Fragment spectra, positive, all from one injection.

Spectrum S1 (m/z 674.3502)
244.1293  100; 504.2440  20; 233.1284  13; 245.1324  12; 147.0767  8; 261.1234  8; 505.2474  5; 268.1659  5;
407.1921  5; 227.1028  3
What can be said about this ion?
Tentatively CC(N)C(=O)NC(C(=O)N1CCCC1C(=O)NC(Cc1ccc(O)cc1)C(=O)N1CCCC1C(=O)NC(CCC(N)=O)C(=O)O)C(C)C or a related isomer (C32H47N7O9, [M+H]+). Retention 4.0 min.
Peak formulas, by exact mass: 147.0767 = C5H11N2O3+; 233.1284 = C13H17N2O2+; 261.1234 = C14H17N2O3+; 268.1659 = C13H22N3O3+; 407.1921 = C19H27N4O6+
Possible structures for C32H47N7O9 [M+H]+ (probability): CC(N)C(=O)NC(C(=O)N1CCCC1C(=O)NC(Cc1ccc(O)cc1)C(=O)N1CCCC1C(=O)NC(CCC(N)=O)C(=O)O)C(C)C: 0.51; none of these: 0.49

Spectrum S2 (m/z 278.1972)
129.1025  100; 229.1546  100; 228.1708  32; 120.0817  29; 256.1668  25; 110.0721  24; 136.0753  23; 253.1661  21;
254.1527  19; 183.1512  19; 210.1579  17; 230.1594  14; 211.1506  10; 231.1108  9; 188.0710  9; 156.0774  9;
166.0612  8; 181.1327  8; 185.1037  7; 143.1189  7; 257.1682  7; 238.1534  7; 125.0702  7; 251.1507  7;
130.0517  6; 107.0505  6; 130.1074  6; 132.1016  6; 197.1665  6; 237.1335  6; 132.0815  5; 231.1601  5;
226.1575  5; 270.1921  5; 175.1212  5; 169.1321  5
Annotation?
By mass alone: 143.1189 C7H15N2O+. Retention 4.2 min.

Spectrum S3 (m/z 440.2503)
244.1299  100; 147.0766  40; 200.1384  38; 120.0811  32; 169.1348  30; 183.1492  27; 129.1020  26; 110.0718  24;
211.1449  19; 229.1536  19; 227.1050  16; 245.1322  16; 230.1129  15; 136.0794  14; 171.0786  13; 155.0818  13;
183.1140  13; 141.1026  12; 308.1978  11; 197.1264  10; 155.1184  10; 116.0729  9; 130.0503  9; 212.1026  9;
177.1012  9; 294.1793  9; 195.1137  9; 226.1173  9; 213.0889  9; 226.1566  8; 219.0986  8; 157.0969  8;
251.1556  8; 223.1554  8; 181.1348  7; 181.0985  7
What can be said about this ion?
Tentative composition C20H34N5O6+. Retention 4.3 min.
Peak formulas, by exact mass: 110.0718 = C5H8N3+; 120.0811 = C8H10N+; 129.1020 = C6H13N2O+; 130.0503 = C5H8NO3+; 141.1026 = C7H13N2O+; 147.0766 = C5H11N2O3+; 155.0818 = C7H11N2O2+; 155.1184 = C8H15N2O+; 157.0969 = C7H13N2O2+; 169.1348 = C9H17N2O+; 171.0786 = C10H9N3+•; 181.0985 = C9H13N2O2+; 181.1348 = C10H17N2O+; 183.1140 = C9H15N2O2+; 183.1492 = C10H19N2O+; 195.1137 = C10H15N2O2+; 197.1264 = C8H15N5O+•; 200.1384 = C9H18N3O2+; 211.1449 = C11H19N2O2+; 212.1026 = C9H14N3O3+; 219.0986 = C8H15N2O5+; 227.1050 = C13H13N3O+•; 230.1129 = C9H16N3O4+; 244.1299 = C10H18N3O4+; 251.1556 = C17H19N2+; 308.1978 = C16H26N3O3+

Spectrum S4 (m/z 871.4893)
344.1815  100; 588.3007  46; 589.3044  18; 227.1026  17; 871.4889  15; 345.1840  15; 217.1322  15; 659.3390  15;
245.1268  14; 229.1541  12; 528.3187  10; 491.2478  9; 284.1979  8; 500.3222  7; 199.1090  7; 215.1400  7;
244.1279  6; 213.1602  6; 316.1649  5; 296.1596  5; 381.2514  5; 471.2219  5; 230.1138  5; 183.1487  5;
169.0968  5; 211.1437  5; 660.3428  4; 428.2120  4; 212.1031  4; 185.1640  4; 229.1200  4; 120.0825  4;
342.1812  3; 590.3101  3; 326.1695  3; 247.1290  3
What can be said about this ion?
Likely formula C43H66N8O11 ([M+H]+, ion C43H67N8O11+). Retention 5.0 min.
Peak formulas, by exact mass: 169.0968 = C8H13N2O2+; 183.1487 = C10H19N2O+; 199.1090 = C9H15N2O3+; 211.1437 = C11H19N2O2+; 213.1602 = C11H21N2O2+; 215.1400 = C10H19N2O3+; 227.1026 = C10H15N2O4+; 229.1541 = C11H21N2O3+; 245.1268 = C10H13N8+; 284.1979 = C14H26N3O3+; 316.1649 = C17H22N3O3+; 871.4889 = C43H67N8O11+ (precursor)

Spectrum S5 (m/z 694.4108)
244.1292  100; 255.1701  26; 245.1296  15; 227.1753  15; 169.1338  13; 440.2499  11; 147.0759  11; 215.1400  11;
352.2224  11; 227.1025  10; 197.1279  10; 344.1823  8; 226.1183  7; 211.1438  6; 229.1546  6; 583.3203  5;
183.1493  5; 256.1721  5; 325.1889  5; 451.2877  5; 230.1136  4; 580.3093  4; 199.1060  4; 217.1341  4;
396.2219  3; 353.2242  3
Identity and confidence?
Likely formula C33H55N7O9 ([M+H]+, ion C33H56N7O9+). Retention 5.2 min.
Peak formulas, by exact mass: 147.0759 = C5H11N2O3+; 169.1338 = C9H17N2O+; 183.1493 = C10H19N2O+; 197.1279 = C10H17N2O2+; 211.1438 = C11H19N2O2+; 215.1400 = C10H19N2O3+; 226.1183 = C10H16N3O3+; 227.1025 = C10H15N2O4+; 227.1753 = C12H23N2O2+; 229.1546 = C11H21N2O3+; 230.1136 = C9H16N3O4+; 255.1701 = C13H23N2O3+; 352.2224 = C18H30N3O4+; 440.2499 = C20H34N5O6+; 580.3093 = C26H42N7O8+

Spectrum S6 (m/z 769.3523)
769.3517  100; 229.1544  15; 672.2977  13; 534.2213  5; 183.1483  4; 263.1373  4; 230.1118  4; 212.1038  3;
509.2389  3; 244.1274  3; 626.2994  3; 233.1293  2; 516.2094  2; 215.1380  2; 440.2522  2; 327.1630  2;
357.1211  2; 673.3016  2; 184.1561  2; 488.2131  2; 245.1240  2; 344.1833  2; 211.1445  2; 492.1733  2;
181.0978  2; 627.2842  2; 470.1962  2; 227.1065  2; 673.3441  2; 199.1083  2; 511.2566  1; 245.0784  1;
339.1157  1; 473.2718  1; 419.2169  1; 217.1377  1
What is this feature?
Likely formula C39H50N6O9 ([M+Na]+, ion C39H50N6NaO9+). Another ion of the same compound would help confirm this. Retention 6.0 min.
Peak formulas, by exact mass: 184.1561 = C8H18N5+; 211.1445 = C11H19N2O2+; 227.1065 = C15H15O2+; 229.1544 = C11H21N2O3+; 230.1118 = C7H17N3NaO4+; 244.1274 = C8H19N3NaO4+; 245.1240 = C9H17N4O4+; 263.1373 = C12H20N2NaO3+; 672.2977 = C34H43N5NaO8+; 769.3517 = C39H50N6NaO9+ (precursor)

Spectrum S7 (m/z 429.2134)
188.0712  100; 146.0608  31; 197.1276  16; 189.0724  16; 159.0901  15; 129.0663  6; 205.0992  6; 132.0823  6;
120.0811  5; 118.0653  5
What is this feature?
Likely formula C22H28N4O5 ([M+H]+, ion C22H29N4O5+). Retention 6.0 min.
Peak formulas, by exact mass: 118.0653 = C8H8N+; 120.0811 = C8H10N+; 129.0663 = C5H9N2O2+; 146.0608 = C9H8NO+; 188.0712 = C11H10NO2+; 197.1276 = C10H17N2O2+

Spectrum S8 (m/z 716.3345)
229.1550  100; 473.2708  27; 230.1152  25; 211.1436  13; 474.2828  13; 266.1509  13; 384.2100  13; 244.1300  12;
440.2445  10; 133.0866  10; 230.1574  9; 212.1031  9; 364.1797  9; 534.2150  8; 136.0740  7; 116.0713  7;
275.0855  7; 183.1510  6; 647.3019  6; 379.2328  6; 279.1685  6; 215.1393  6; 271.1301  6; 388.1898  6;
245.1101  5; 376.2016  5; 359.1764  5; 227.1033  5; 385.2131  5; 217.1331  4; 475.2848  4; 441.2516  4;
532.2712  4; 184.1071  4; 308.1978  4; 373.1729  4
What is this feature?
By mass alone: 133.0866 C6H13O3+, 116.0713 C5H10NO2+. Retention 6.0 min.

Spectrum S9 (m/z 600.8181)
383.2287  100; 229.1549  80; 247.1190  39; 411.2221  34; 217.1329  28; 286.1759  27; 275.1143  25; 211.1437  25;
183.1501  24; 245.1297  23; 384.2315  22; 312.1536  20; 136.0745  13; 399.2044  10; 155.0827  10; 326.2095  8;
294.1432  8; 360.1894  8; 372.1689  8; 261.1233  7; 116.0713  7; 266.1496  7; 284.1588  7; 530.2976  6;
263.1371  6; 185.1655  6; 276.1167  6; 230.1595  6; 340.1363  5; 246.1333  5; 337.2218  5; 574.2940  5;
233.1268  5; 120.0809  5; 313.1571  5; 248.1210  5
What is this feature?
By mass alone: 120.0809 C8H10N+, 116.0713 C5H10NO2+. Retention 6.1 min.

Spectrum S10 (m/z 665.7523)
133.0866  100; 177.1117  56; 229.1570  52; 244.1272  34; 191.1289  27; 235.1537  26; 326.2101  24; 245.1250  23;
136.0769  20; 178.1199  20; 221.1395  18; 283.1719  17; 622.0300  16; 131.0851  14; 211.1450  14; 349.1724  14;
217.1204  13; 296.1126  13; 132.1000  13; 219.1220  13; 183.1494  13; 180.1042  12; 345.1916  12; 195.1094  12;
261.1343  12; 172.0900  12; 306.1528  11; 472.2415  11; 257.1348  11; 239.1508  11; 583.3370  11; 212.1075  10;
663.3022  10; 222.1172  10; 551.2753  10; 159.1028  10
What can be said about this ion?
By mass alone: 133.0866 C6H13O3+, 131.0851 C10H11+. Commonly read as 133.0866 (polyethylene glycol unit), though other structures fit. Retention 6.6 min.

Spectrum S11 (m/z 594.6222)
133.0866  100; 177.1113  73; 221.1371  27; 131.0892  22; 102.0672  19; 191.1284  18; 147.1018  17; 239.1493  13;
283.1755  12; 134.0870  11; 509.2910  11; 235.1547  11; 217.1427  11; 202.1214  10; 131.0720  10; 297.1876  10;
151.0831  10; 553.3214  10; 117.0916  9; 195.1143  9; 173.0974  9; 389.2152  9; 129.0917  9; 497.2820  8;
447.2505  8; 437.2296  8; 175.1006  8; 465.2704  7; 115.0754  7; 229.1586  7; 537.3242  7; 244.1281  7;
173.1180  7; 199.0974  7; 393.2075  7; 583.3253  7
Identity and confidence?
By mass alone: 173.1180 C9H17O3+, 133.0866 C6H13O3+, 129.0917 C7H13O2+, 117.0916 C6H13O2+. Commonly read as 133.0866 (polyethylene glycol unit), though other structures fit. Retention 6.8 min.

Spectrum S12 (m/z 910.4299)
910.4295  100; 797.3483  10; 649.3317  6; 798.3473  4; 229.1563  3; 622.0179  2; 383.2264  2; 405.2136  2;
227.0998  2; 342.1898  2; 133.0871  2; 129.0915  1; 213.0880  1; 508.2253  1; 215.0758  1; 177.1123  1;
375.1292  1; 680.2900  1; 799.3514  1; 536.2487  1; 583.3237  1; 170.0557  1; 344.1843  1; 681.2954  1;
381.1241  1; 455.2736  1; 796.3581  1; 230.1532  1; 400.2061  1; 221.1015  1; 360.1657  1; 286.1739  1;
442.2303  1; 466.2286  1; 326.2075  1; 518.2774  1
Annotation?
By mass alone: 170.0557 C6H8N3O3+, 129.0915 C7H13O2+. Retention 6.8 min.

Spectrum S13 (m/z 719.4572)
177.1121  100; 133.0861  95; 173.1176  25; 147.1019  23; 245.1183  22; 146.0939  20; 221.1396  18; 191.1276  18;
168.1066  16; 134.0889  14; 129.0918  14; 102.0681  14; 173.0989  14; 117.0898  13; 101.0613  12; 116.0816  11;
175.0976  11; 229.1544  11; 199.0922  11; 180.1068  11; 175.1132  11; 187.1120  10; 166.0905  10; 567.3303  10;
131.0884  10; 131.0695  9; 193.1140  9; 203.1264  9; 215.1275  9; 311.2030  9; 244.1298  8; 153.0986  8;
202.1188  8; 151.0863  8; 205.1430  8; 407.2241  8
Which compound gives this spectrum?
By mass alone: 129.0918 C7H13O2+, 116.0816 C4H10N3O+. Retention 6.8 min.

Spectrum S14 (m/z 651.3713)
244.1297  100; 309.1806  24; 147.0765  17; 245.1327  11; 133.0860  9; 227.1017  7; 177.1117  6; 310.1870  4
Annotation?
Tentative composition C31H51N6O9+. Another ion of the same compound would help confirm this. Retention 6.9 min.
Peak formulas, by exact mass: 147.0765 = C5H11N2O3+; 244.1297 = C10H18N3O4+

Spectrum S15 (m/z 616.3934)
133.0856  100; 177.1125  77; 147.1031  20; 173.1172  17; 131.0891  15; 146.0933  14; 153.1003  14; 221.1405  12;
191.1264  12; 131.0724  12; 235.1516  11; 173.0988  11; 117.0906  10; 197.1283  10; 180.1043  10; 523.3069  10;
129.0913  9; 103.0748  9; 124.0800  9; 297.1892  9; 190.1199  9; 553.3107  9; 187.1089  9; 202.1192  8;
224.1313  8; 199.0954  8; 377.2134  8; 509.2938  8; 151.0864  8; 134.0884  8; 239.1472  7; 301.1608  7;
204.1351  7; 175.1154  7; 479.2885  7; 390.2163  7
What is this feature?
Tentative composition C28H58NO13+. The call may need more than this one scan. Retention 6.9 min.
Peak formulas, by exact mass: 103.0748 = C5H11O2+; 117.0906 = C6H13O2+; 129.0913 = C7H13O2+; 133.0856 = C6H13O3+; 173.1172 = C9H17O3+; 177.1125 = C8H17O4+; 199.0954 = C10H15O4+; 221.1405 = C13H19NO2+•; 297.1892 = C13H29O7+; 301.1608 = C22H21O+

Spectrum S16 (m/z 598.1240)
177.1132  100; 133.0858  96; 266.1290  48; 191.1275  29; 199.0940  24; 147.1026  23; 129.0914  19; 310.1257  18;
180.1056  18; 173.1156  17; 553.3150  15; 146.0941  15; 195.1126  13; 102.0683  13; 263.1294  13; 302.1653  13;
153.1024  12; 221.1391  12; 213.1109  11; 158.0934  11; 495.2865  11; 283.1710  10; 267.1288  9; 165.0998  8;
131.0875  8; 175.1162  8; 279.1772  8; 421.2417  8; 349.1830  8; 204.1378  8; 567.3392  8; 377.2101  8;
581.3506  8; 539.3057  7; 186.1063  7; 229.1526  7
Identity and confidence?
By mass alone: 147.1026 C7H15O3+, 129.0914 C7H13O2+. Retention 7.0 min.

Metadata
Organism or sample type: Staphylococcus aureus
Instrument: maXis
Sample: material: culture XAD16 extract; method: C18 reversed phase, maXis Q-TOF, ESI positive; strain: JE2; treatment: monoculture; setting: anaerobic; medium: BHI with XAD16; extract: methanol-water (4:1)
Title: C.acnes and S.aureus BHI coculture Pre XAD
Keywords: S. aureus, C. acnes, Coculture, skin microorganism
